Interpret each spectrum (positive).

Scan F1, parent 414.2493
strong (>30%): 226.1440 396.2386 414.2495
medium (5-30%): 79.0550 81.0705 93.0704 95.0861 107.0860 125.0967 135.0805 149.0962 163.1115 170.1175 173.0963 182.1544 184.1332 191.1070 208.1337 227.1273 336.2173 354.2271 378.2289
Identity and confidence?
Precursor loses 2 H2O to 378.2289. Tentative formulas, best first: C21H36NO7+, score 0.85. Top candidate: [M+H]+ of C21H35NO7. Assuming C21H36NO7+: fragments: 396.2386 C21H34NO6+, 378.2289 C21H32NO5+, 336.2173 C19H30NO4+, 226.1440 C12H20NO3+, 208.1337 C12H18NO2+, 191.1070 C12H15O2+, 184.1332 C10H18NO2+, 182.1544 C11H20NO+, 173.0963 C12H13O+, 170.1175 C9H16NO2+, 163.1115 C11H15O+, 149.0962 C10H13O+, 135.0805 C9H11O+, 125.0967 C8H13O+, 107.0860 C8H11+, 95.0861 C7H11+, 93.0704 C7H9+, 81.0705 C6H9+, 79.0550 C6H7+. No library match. Observed at 270 s.

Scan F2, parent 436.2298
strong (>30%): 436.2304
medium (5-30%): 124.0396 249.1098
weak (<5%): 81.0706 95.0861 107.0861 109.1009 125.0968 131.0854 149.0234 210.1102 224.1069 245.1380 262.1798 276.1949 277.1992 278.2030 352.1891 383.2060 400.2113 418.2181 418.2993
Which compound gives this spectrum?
Low-mass fragments fit 149.0234 C8H5O3+, 131.0854 C10H11+, 125.0968 C8H13O+, 124.0396 C6H6NO2+, 107.0861 C8H11+, 95.0861 C7H11+. Possible markers: 149.0234 (phthalate). No formula scored well. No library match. Observed at 271 s.

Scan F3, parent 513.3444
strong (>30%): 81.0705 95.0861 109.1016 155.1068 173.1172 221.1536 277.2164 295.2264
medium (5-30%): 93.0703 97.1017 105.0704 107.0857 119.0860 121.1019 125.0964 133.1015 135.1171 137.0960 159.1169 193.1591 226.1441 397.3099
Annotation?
Low-mass fragments fit 173.1172 C9H17O3+, 159.1169 C12H15+, 155.1068 C9H15O2+, 137.0960 C9H13O+, 125.0964 C8H13O+, 119.0860 C9H11+, 109.1016 C8H13+, 107.0857 C8H11+, 105.0704 C8H9+, 97.1017 C7H13+, 95.0861 C7H11+, 93.0703 C7H9+, 81.0705 C6H9+. No formula scored well. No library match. Observed at 315 s.

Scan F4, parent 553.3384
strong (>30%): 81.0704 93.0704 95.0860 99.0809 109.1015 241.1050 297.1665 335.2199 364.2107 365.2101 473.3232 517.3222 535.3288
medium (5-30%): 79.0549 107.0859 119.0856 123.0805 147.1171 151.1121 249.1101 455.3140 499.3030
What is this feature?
Tentative composition C30H49O9+. This scan alone may not settle the call. Observed at 315 s.
Assigned peaks: 79.0549 C6H7+; 81.0704 C6H9+; 93.0704 C7H9+; 95.0860 C7H11+; 99.0809 C6H11O+; 107.0859 C8H11+; 109.1015 C8H13+; 119.0856 C9H11+; 123.0805 C8H11O+; 151.1121 C10H15O+; 535.3288 C30H47O8+

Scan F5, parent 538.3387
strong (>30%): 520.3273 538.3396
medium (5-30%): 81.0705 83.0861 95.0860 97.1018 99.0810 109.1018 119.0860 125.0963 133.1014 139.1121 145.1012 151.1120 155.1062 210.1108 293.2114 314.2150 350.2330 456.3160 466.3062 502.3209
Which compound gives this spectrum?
Tentative composition C29H48NO8+. This scan alone may not settle the call. Observed at 318 s.
Candidates for C29H47NO8 [M+H]+, with the chance of each: Sabadine, CC(=O)OC1CCC2(C)C(CCC3C2CC2(O)C4CN5CC(C)CCC5C(C)(O)C4(O)C(O)CC32O)C1O: 0.11; not listed: 0.89
Assigned peaks: 81.0705 C6H9+; 83.0861 C6H11+; 95.0860 C7H11+; 97.1018 C7H13+; 99.0810 C6H11O+; 109.1018 C8H13+; 119.0860 C9H11+; 125.0963 C8H13O+; 139.1121 C9H15O+; 145.1012 C11H13+; 151.1120 C10H15O+; 155.1062 C9H15O2+; 293.2114 C18H29O3+; 350.2330 C20H32NO4+; 520.3273 C29H46NO7+; 538.3396 C29H48NO8+ (precursor)

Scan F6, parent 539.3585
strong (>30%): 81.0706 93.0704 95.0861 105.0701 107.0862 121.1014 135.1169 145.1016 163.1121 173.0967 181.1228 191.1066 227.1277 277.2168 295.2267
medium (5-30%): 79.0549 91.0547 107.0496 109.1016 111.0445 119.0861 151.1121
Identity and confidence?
Low-mass fragments fit 163.1121 C11H15O+, 151.1121 C10H15O+, 145.1016 C11H13+, 119.0861 C9H11+, 111.0445 C6H7O2+, 109.1016 C8H13+, 107.0862 C8H11+, 107.0496 C7H7O+, 105.0701 C8H9+, 95.0861 C7H11+, 93.0704 C7H9+, 91.0547 C7H7+, 81.0706 C6H9+, 79.0549 C6H7+. Possible markers: 91.0547 (benzyl or tropylium). Tentative formulas, best first: C30H51O8+, score 0.46. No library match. Observed at 323 s.

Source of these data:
Organism or sample type: Mus musculus
MS platform: Q Exactive
Time: day 61
Method: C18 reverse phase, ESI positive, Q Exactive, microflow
Extract: methanol-water (4:1)
Treatment: iron-supplemented diet (0.6% Fe)
Material: feces
Health: healthy
Study: 09182020 Mouse diet study microflow
